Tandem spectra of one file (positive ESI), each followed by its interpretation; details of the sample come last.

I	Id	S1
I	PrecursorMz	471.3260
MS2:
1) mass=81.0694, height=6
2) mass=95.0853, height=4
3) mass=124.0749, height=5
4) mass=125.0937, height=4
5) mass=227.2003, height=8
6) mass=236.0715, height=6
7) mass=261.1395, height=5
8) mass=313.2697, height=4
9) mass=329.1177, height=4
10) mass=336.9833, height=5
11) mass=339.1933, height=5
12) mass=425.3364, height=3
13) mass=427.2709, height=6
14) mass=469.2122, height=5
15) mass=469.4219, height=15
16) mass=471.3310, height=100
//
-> Fragments with one fitting formula: 95.0853 C7H11+, 81.0694 C6H9+. No formula scored well. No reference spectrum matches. RT = 628 s

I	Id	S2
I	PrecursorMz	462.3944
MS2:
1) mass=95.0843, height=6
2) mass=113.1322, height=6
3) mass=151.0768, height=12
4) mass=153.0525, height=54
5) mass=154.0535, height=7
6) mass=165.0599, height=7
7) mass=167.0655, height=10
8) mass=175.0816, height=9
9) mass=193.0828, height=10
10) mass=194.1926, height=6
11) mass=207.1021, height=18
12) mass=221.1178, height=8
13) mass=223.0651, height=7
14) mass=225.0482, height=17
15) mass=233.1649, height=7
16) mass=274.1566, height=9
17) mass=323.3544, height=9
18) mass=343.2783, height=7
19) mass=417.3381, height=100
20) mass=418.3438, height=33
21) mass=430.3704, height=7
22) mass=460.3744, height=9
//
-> Tentative composition C29H52NO3+. RT = 552 s

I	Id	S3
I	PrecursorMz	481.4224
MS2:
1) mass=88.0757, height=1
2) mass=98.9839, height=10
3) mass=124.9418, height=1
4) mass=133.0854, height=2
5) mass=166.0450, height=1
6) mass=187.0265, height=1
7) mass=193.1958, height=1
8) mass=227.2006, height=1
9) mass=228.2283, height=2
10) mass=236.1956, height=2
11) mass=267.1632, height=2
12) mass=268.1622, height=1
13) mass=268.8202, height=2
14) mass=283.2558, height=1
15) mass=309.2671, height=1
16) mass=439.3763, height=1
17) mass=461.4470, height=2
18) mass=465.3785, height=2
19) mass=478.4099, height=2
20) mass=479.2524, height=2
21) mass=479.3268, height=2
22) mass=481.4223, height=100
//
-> Tentative composition C28H58NaO4+. This ion alone may not settle the call. RT = 581 s

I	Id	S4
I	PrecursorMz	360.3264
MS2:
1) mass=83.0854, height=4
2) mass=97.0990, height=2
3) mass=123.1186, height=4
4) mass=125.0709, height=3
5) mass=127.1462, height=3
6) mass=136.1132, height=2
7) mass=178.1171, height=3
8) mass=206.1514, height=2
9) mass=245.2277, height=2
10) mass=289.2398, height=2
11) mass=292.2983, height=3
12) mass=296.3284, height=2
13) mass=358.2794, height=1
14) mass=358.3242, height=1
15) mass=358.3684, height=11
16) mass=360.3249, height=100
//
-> Fragments with one fitting formula: 125.0709 C6H9N2O+, 83.0854 C6H11+. No formula scored well. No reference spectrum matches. RT = 500 s

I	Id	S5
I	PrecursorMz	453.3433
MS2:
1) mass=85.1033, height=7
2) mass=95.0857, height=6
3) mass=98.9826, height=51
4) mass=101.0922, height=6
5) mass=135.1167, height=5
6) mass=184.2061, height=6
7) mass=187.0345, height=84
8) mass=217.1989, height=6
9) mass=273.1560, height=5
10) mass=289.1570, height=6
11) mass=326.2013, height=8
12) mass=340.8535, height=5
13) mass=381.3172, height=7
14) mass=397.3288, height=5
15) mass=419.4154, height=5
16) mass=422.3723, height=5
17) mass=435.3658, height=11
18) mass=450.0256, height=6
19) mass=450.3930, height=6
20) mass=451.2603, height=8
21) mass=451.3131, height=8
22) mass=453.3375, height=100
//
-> Fragments with one fitting formula: 135.1167 C10H15+, 95.0857 C7H11+. No formula scored well. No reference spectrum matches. RT = 556 s

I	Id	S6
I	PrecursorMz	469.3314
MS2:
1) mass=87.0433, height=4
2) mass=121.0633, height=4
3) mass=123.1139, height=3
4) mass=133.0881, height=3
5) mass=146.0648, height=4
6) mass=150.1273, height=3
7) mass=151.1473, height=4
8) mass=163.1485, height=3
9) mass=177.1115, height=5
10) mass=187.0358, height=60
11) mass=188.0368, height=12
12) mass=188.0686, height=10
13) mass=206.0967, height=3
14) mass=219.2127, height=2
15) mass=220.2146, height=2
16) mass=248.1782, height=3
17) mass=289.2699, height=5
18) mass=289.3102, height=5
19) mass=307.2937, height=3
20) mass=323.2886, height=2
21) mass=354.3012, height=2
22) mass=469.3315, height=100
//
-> Tentative composition C30H45O4+. RT = 468 s

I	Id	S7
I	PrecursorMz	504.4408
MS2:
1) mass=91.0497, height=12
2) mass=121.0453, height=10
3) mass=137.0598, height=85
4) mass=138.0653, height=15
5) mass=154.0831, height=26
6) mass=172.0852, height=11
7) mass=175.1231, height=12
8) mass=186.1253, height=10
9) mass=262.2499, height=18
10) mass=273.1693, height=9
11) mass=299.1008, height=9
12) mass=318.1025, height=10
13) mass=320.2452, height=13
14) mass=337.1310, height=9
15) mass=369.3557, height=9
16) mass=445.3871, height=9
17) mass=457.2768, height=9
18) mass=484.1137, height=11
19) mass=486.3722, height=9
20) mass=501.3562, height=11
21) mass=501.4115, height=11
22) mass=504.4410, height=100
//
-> The ion is C32H58NO3+. RT = 546 s

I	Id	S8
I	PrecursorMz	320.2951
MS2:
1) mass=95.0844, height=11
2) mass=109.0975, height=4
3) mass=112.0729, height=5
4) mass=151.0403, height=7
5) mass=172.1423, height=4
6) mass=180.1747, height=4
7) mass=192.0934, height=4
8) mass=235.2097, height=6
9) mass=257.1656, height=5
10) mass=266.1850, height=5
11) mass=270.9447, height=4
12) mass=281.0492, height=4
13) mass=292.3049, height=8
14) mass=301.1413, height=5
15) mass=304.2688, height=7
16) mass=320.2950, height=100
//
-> Tentative composition C21H38NO+. RT = 477 s

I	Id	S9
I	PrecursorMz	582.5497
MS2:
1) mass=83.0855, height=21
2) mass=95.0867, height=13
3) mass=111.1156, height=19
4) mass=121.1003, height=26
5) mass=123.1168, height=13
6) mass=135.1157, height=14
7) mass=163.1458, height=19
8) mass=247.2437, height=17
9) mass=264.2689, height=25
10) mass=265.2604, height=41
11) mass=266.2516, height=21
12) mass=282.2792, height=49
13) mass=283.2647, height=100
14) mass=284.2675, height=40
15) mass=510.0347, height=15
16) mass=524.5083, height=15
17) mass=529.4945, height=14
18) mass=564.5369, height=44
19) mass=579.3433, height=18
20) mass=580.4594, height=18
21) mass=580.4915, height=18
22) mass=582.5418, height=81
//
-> Neutral losses: H2O to 564.5369. Fragments with one fitting formula: 135.1157 C10H15+, 123.1168 C9H15+, 121.1003 C9H13+, 83.0855 C6H11+. No formula scored well. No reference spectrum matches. RT = 574 s

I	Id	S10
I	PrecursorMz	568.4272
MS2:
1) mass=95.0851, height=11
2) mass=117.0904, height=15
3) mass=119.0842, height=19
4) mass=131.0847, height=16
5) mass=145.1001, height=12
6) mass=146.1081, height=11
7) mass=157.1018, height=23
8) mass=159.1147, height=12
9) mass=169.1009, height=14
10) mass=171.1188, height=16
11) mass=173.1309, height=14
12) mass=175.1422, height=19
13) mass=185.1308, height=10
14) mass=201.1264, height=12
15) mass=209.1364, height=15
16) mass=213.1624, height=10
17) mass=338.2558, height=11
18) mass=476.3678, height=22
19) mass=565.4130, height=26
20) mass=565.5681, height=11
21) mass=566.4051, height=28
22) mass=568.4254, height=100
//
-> Fragments with one fitting formula: 169.1009 C13H13+, 145.1001 C11H13+, 131.0847 C10H11+, 117.0904 C6H13O2+, 95.0851 C7H11+. No formula scored well. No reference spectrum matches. RT = 512 s

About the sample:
Organism or sample type: Homo sapiens
Mass spectrometer: maXis impact HD
Study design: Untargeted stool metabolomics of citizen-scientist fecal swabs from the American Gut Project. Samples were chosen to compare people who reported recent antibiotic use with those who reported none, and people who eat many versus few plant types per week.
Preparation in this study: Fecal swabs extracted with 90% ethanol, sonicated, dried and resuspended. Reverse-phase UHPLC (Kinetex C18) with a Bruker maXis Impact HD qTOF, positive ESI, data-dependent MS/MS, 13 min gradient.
Extract: 90% ethanol-water
Material: stool (fecal swab)
Method: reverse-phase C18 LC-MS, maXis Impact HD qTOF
Data set: American Gut Phase 1 - Metabolomics
